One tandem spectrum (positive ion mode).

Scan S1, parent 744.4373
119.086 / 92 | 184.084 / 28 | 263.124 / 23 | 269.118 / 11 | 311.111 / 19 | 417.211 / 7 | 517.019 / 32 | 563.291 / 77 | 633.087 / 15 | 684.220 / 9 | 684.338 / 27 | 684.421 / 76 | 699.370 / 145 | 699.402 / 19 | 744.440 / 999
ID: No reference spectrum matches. Formula: undetermined. Precursor loses C2H4O2 to 684.421. Fragments with one fitting formula: 119.086 C9H11+. Elutes at 250 s.

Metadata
Run type: pooled QC
Method: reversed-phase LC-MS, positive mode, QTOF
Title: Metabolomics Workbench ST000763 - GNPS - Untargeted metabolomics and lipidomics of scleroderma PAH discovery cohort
